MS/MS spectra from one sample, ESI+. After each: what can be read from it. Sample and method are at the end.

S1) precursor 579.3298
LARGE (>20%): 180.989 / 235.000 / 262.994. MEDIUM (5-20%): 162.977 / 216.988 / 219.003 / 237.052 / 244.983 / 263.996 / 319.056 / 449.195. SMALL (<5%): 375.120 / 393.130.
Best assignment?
C28H52O10P+; most likely C28H51O10P as [M+H]+. No structure assigned. Retention time: 8.2 min.
Peak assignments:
  180.989 C4H6O6P+
  216.988 C7H6O6P+
  219.003 C7H8O6P+
  235.000 C7H8O7P+
  237.052 C8H14O6P+
  244.983 C8H6O7P+
  262.994 C8H8O8P+
  393.130 C16H26O9P+
  449.195 C20H34O9P+
Possible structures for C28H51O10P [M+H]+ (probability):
  CCCCOC(=O)CC(C(=O)OCCCC)P(=O)(OCCCC)C(CC(=O)OCCCC)C(=O)OCCCC (in silico): 0.18
  not listed: 0.82

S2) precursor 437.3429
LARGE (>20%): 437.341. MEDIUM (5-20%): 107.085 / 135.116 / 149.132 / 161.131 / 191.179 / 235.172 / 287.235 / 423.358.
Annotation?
Best ion formula, uncertain: C30H45O2+. A better scan would help confirm this. Retention time: 8.9 min.
Peak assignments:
  107.085 C8H11+
  135.116 C10H15+
  149.132 C11H17+
  191.179 C14H23+
  235.172 C15H23O2+
  287.235 C20H31O+
  437.341 precursor

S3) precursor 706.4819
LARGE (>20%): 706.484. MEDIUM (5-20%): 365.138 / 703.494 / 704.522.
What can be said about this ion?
Best ion formula, uncertain: C40H69NO7P+. A better scan would help confirm this. Retention time: 8.9 min.

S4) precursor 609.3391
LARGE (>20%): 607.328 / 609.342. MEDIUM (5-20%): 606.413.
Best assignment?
Reads as siloxane background ion. A better scan would help confirm this. Retention time: 9.1 min.

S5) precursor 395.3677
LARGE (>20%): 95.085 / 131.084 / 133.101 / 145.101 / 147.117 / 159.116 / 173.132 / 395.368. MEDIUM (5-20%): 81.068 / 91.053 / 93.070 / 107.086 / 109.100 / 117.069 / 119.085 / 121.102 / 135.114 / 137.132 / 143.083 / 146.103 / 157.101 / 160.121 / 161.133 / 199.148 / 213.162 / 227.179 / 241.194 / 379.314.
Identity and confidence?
Best ion formula, uncertain: C29H47+. Class: Steroids and steroid derivatives. Retention time: 9.2 min.
Peak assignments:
  91.053 C7H7+
  93.070 C7H9+
  95.085 C7H11+
  107.086 C8H11+
  109.100 C8H13+
  117.069 C9H9+
  119.085 C9H11+
  121.102 C9H13+
  131.084 C10H11+
  133.101 C10H13+
  137.132 C10H17+
  145.101 C11H13+
  147.117 C11H15+
  157.101 C12H13+
  159.116 C12H15+
  161.133 C12H17+
  173.132 C13H17+
  199.148 C15H19+
  213.162 C16H21+
  227.179 C17H23+
  241.194 C18H25+
  395.368 precursor
Possible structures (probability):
  Ikshusterol, CCC(CCC(C)C1CCC2C3C(O)C=C4CC(O)CCC4(C)C3CCC12C)C(C)C as [M+H-2H2O]+: 0.19
  Stigmast-4-ene-3,6-diol, CCC(CCC(C)C1CCC2C3CC(O)C4=CC(O)CCC4(C)C3CCC12C)C(C)C as [M+H-2H2O]+: 0.04
  CCC(CCC(C)C1CCC2C3C=CC4=CC=CCC4(C)C3CCC12C)C(C)C as [M+H]+: 0.04
  not listed: 0.73

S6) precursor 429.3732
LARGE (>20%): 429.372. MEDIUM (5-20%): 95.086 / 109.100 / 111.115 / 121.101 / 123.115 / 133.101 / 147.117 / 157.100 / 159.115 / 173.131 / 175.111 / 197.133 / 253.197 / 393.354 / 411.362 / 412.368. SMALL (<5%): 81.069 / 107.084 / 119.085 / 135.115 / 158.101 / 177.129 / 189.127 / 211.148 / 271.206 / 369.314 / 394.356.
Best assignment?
Tentatively CCC(CCC(C)C1CCC2C3C(=O)C=C4CC(O)CCC4(C)C3CCC12C)C(C)C or a related isomer (C29H48O2, [M+H]+). Class: Steroids and steroid derivatives. Retention time: 9.4 min.
Peak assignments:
  81.069 C6H9+
  95.086 C7H11+
  107.084 C8H11+
  109.100 C8H13+
  119.085 C9H11+
  121.101 C9H13+
  133.101 C10H13+
  147.117 C11H15+
  157.100 C12H13+
  173.131 C13H17+
  175.111 C12H15O+
  177.129 C12H17O+
  189.127 C13H17O+
  197.133 C15H17+
  211.148 C16H19+
  271.206 C19H27O+
  369.314 C26H41O+
  393.354 C29H45+
  411.362 C29H47O+
  429.372 precursor
Possible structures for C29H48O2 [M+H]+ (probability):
  CCC(CCC(C)C1CCC2C3C(=O)C=C4CC(O)CCC4(C)C3CCC12C)C(C)C: 0.24
  6alpha-hydroxystigmast-4-en-3-one, CCC(CCC(C)C1CCC2C3CC(O)C4=CC(=O)CCC4(C)C3CCC12C)C(C)C: 0.10
  CCC(CCC(C)C1CCC2C3C(C=O)=C4CC(O)CCC4(C)C3CCC12C)C(C)C: 0.05
  not listed: 0.61

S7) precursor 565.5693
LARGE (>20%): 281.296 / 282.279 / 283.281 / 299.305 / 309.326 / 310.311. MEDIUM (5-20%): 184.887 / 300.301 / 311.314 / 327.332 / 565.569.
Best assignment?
Likely N-[2-(hexadecanoylamino)ethyl]octadecanamide, CCCCCCCCCCCCCCCCCC(=O)NCCNC(=O)CCCCCCCCCCCCCCC or a close isomer (C36H72N2O2, [M+H]+). Class: Fatty Acyls. Retention time: 9.5 min.
Peak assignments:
  281.296 C18H37N2+
  282.279 C18H36NO+
  299.305 C18H39N2O+
  309.326 C20H41N2+
  310.311 C20H40NO+
  565.569 precursor
Possible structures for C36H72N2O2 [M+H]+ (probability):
  N-[2-(hexadecanoylamino)ethyl]octadecanamide, CCCCCCCCCCCCCCCCCC(=O)NCCNC(=O)CCCCCCCCCCCCCCC: 0.73
  not listed: 0.27

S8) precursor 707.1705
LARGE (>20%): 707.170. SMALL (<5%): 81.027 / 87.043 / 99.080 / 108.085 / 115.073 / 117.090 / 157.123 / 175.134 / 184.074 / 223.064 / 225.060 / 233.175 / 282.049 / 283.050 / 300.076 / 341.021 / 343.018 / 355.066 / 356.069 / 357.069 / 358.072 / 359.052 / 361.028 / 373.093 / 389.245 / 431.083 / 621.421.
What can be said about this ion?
Reads as siloxane background ion. A better scan would help confirm this. Retention time: 9.5 min.

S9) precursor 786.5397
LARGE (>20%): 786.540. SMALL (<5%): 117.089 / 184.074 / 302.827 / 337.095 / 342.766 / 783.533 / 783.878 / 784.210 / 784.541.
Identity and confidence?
Best ion formula, uncertain: C44H78NNaO7P+. Another ion of the same compound would help confirm this. Retention time: 9.6 min.

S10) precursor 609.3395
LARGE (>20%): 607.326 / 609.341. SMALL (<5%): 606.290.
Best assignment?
Best ion formula, uncertain: C34H50NaO8+. A better scan would help confirm this. Retention time: 10.0 min.

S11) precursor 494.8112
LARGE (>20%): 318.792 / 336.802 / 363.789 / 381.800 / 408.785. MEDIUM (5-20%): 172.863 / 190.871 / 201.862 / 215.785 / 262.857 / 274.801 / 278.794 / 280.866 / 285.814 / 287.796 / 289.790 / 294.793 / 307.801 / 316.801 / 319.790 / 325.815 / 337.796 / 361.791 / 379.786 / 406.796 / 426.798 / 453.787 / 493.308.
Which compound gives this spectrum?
Reads as inorganic or metal-containing ion. Retention time: 10.3 min.

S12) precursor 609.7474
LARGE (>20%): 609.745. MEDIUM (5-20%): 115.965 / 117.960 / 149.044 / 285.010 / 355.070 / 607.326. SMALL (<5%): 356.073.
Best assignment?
Reads as siloxane background ion. Retention time: 10.5 min.

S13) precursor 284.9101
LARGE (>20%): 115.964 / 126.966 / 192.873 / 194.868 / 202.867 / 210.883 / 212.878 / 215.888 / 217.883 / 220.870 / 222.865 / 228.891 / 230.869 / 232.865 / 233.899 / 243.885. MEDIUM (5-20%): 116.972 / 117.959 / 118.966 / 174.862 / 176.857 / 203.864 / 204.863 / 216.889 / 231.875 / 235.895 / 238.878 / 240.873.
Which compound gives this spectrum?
Reads as inorganic or metal-containing ion. Retention time: 10.7 min.

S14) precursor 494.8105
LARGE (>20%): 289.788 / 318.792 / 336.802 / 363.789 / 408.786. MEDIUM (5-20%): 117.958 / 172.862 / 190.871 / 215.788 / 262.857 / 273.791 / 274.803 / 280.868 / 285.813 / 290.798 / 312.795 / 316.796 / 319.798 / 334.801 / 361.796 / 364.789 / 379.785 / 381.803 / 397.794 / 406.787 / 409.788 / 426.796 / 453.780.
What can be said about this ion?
Reads as inorganic or metal-containing ion. Retention time: 10.8 min.

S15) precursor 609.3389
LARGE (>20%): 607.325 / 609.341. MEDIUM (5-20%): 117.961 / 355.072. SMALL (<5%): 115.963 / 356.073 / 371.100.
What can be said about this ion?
Reads as siloxane background ion. A better scan would help confirm this. Retention time: 10.9 min.

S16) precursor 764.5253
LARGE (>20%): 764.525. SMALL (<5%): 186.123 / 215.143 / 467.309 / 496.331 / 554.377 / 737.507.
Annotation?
Best ion formula, uncertain: C43H75NO8P+. Retention time: 11.2 min.
Peak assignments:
  215.143 C15H19O+
  467.309 C23H48O7P+
  554.377 C27H57NO8P+
  737.507 C42H74O8P+
  764.525 precursor

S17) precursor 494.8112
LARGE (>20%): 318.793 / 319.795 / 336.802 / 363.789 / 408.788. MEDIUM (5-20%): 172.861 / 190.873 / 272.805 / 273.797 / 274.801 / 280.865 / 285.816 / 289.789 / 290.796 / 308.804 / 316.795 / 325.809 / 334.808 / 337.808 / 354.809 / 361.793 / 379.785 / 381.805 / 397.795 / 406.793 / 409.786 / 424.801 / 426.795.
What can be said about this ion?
Reads as inorganic or metal-containing ion. Retention time: 11.3 min.

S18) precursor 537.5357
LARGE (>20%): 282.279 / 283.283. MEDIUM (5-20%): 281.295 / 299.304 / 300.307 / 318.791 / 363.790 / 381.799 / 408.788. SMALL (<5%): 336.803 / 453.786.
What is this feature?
Tentatively N-[2-(hexadecanoylamino)ethyl]hexadecanamide, CCCCCCCCCCCCCCCC(=O)NCCNC(=O)CCCCCCCCCCCCCCC or a related isomer (C34H68N2O2, [M+H]+). Class: Fatty Acyls. A better scan would help confirm this. Retention time: 11.4 min.
Peak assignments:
  281.295 C18H37N2+
  282.279 C18H36NO+
  299.304 C18H39N2O+
Possible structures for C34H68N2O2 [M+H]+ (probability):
  N-[2-(hexadecanoylamino)ethyl]hexadecanamide, CCCCCCCCCCCCCCCC(=O)NCCNC(=O)CCCCCCCCCCCCCCC: 0.68
  not listed: 0.32

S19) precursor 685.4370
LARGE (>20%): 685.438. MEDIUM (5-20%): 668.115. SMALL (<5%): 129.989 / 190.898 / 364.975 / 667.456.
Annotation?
Ion formula C42H63NaO4P+; adduct and structure open. Another ion of the same compound would help confirm this. Retention time: 11.5 min.

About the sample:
Organism or sample type: Homo sapiens
Mass spectrometer: maXis
Run details: material: vaginal swab; method: C18 RP-UHPLC, positive, Bruker maXis Impact; treatment: after probiotic supplement; clinical group: pregnant
Dataset: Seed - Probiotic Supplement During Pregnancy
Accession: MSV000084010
